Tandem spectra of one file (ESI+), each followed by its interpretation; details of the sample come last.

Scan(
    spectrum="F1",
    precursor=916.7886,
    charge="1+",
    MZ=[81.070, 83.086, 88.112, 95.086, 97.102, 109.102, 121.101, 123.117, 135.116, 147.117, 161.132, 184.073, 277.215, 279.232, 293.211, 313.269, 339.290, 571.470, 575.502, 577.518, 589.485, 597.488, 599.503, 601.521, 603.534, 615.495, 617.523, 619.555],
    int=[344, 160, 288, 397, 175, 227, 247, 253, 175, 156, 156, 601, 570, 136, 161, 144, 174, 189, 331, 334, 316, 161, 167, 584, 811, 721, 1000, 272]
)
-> Low-mass fragments fit 95.086 C7H11+, 88.112 C5H14N+, 81.070 C6H9+. Retention 21.1 min. Collision energy 25.

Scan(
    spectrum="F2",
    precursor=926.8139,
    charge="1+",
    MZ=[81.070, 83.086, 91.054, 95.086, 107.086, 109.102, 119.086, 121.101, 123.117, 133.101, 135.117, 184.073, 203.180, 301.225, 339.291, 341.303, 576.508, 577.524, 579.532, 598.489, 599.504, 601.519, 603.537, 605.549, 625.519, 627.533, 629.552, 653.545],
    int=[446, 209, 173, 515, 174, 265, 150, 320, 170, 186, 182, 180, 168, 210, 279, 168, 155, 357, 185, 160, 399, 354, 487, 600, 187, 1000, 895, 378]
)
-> Main product ions: 629.552 C41H73O4+, 603.537 C39H71O4+, 601.519 C39H69O4+, 599.504 C39H67O4+, 95.086 C7H11+, 81.070 C6H9+. Ion formula C59H108NO6+; adduct and structure open. (p = 0.99). Retention 20.9 min. Collision energy 25.

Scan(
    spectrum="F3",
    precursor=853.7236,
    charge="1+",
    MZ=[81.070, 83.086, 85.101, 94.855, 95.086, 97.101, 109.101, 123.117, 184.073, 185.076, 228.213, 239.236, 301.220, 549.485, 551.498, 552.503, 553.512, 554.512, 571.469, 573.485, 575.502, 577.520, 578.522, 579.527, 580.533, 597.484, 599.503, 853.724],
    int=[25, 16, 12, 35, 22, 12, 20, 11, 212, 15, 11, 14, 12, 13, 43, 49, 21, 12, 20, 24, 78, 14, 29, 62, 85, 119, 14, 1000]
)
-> Low-mass fragments fit 109.101 C8H13+, 95.086 C7H11+, 81.070 C6H9+. Retention 21.0 min. Collision energy 25.

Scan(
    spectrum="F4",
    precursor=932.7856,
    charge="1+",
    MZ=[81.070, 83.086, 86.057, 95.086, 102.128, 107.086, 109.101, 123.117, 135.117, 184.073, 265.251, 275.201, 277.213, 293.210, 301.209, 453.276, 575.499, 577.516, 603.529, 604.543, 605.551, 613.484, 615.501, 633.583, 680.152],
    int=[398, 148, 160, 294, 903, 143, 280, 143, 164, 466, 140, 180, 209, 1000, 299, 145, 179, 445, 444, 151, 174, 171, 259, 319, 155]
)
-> Low-mass fragments fit 102.128 C6H16N+, 95.086 C7H11+, 81.070 C6H9+. Retention 21.1 min. Collision energy 25.

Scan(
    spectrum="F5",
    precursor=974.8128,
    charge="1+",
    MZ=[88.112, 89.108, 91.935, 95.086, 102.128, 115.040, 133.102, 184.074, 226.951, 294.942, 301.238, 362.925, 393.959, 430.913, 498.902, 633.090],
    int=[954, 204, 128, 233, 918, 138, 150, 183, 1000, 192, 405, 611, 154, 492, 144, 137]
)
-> Probably not a sample metabolite as such: salt cluster ion, C14H12O26F3Na14+. (p = 0.61). Retention 20.9 min. Collision energy 25.

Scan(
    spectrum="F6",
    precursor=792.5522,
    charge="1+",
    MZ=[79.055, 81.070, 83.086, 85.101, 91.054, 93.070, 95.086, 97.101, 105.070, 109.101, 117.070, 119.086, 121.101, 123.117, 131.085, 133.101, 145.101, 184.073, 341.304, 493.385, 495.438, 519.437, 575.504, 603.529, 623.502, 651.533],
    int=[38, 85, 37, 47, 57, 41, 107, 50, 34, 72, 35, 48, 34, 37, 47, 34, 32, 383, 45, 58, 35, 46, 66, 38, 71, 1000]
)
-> Ion formula C45H79NO8P+; adduct and structure open. Retention 21.0 min. Collision energy 25.

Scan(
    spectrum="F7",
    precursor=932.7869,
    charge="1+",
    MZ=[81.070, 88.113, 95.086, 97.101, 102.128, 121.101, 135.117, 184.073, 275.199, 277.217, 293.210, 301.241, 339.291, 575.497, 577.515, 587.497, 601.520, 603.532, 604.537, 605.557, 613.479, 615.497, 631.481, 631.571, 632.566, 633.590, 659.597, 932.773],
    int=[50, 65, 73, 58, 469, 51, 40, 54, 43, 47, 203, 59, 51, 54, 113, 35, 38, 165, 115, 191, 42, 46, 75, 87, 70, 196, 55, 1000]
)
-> Main product ions: 659.597 C43H79O4+, 339.291 C21H39O3+, 293.210 C18H29O3+, 121.101 C9H13+, 97.101 C7H13+, 95.086 C7H11+. Best ion formula, uncertain: C57H106NO8+. (p = 0.49) The spectrum may be mixed. Retention 20.8 min. Collision energy 25.

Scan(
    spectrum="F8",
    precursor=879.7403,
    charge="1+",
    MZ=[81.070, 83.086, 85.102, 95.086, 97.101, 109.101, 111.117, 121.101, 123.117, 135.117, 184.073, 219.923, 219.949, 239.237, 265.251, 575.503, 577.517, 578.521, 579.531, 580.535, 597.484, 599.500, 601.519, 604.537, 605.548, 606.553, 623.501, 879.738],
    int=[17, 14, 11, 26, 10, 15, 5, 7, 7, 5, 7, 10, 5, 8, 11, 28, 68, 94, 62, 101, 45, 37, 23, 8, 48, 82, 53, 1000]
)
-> Ion formula C55H100NaO6+; adduct and structure open. A better scan would help confirm this. (p = 0.95). Retention 20.9 min. Collision energy 25.

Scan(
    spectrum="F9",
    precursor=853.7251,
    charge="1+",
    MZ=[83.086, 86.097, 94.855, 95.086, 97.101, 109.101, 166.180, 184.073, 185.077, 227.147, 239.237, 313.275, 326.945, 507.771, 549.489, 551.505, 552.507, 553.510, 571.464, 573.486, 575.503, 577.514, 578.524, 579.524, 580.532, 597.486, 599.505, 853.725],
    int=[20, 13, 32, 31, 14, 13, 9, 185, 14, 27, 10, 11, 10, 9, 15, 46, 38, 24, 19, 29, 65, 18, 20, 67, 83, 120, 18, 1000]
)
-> Low-mass fragments fit 97.101 C7H13+, 95.086 C7H11+, 83.086 C6H11+. Retention 21.1 min. Collision energy 25.

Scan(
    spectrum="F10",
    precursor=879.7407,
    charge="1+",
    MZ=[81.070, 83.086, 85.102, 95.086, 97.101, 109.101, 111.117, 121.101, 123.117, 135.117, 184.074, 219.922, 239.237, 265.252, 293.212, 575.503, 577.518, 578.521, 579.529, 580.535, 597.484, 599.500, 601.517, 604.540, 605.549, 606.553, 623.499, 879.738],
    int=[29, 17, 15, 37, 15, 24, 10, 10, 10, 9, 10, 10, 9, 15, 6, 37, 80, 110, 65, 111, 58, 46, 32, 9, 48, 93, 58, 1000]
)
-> Ion formula C55H100NaO6+; adduct and structure open. A better scan would help confirm this. (p = 0.95). Retention 21.1 min. Collision energy 25.

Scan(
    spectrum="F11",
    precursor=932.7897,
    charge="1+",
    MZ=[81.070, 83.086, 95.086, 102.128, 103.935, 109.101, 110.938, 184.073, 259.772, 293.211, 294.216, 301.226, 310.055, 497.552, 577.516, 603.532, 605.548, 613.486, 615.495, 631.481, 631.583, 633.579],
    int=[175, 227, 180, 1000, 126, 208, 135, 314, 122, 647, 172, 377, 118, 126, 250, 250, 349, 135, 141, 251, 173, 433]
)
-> Low-mass fragments fit 109.101 C8H13+, 102.128 C6H16N+, 83.086 C6H11+. Retention 21.0 min. Collision energy 25.

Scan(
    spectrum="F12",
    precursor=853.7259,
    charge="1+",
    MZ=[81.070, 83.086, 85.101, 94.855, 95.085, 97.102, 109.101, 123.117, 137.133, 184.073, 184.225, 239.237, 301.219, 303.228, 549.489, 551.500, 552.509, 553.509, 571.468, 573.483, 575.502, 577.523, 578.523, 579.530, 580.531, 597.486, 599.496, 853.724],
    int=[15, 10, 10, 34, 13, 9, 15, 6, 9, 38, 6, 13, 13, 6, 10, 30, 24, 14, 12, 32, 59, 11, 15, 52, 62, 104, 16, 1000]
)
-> Low-mass fragments fit 109.101 C8H13+, 95.085 C7H11+, 81.070 C6H9+. Retention 20.8 min. Collision energy 25.

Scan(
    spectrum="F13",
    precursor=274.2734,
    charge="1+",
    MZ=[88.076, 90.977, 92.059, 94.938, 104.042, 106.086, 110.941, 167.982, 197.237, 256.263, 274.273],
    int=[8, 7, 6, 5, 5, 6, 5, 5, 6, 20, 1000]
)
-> Neutral losses: H2O to 256.263. Assigned ions: 106.086 C4H12NO2+, 88.076 C4H10NO+. Ion formula C16H36NO2+; adduct and structure open. Retention 21.1 min. Collision energy 25.

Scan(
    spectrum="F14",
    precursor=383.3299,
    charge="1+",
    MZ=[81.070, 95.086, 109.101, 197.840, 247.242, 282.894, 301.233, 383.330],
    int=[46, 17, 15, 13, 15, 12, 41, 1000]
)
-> Main product ions: 247.242 C18H31+, 109.101 C8H13+, 95.086 C7H11+, 81.070 C6H9+. Best ion formula, uncertain: C27H43O+. (p = 0.56). Retention 21.1 min. Collision energy 25.
Possible structures for C27H42O [M+H]+ (probability): 3,5-cholestadien-7-one, CC(C)CCCC(C)C1CCC2C3C(=O)C=C4C=CCCC4(C)C3CCC12C: 0.15; CC(C)CCCC(C)C1CCC2C3=CC=C4CC(=O)CCC4(C)C3CCC21C: 0.07; CC(C)CCCC(C)C1CCC2C3C(C=O)=C4C=CCCC4(C)C3CCC12C: 0.07; something else: 0.71

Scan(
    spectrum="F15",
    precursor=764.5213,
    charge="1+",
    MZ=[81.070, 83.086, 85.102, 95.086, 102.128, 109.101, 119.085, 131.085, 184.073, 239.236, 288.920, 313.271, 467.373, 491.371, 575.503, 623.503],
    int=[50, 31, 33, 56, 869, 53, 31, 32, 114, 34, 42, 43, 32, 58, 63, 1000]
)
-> Neutral losses: C2H8NO4P to 623.503. Main product ions: 575.503 C37H67O4+, 184.073 C5H15NO4P+, 109.101 C8H13+, 102.128 C6H16N+, 95.086 C7H11+, 81.070 C6H9+. Ion formula C43H75NO8P+; adduct and structure open. The spectrum may be mixed. Retention 20.8 min. Collision energy 25.

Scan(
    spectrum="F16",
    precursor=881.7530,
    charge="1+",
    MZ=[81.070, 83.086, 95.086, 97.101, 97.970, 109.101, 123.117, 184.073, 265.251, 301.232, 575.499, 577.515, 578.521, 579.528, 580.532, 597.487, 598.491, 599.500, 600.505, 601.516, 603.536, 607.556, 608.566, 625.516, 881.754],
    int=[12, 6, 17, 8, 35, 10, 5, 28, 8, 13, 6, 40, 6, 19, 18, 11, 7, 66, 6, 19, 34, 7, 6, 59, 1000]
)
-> Low-mass fragments fit 109.101 C8H13+, 95.086 C7H11+, 81.070 C6H9+. Retention 21.0 min. Collision energy 25.

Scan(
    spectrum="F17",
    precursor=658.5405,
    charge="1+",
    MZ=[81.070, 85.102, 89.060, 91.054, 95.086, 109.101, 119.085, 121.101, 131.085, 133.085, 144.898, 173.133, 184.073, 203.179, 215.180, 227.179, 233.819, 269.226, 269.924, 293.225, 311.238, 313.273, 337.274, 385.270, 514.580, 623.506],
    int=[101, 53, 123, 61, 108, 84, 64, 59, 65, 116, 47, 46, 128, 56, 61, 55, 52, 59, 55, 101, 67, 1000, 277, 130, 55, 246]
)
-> Neutral losses: H2O + NH3 to 623.506. Fragments: 623.506 C41H67O4+, 337.274 C21H37O3+, 95.086 C7H11+, 81.070 C6H9+. Ion formula C41H72NO5+; adduct and structure open. Retention 20.8 min. Collision energy 25.

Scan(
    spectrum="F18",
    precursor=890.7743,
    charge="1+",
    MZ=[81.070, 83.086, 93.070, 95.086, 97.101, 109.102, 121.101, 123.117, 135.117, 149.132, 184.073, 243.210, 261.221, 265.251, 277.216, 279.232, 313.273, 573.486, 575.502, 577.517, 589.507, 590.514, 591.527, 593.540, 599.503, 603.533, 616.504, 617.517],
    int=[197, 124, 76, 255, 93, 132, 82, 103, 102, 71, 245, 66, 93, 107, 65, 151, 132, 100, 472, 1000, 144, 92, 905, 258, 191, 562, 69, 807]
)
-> Ion formula C55H104NO7+; adduct and structure open. Likely class: Glycerolipids. A better scan would help confirm this. (p = 0.95). Retention 20.9 min. Collision energy 25.

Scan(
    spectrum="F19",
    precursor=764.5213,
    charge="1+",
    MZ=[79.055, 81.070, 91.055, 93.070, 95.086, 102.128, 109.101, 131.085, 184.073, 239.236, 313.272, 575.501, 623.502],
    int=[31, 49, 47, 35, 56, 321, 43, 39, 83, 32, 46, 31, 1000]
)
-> Fragment formulas: 184.073 C5H15NO4P+, 102.128 C6H16N+, 95.086 C7H11+. Ion formula C43H75NO8P+; adduct and structure open. Retention 21.0 min. Collision energy 25.

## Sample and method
Acquired on: Thermo Q Exactive Plus Orbitrap
This injection: run type: pooled QC; method: positive mode, reversed phase C18; chromatography: Reversed phase; ACQUITY UPLC CSH C18 (100 x 2.1mm,1.7um); material: Liver
Data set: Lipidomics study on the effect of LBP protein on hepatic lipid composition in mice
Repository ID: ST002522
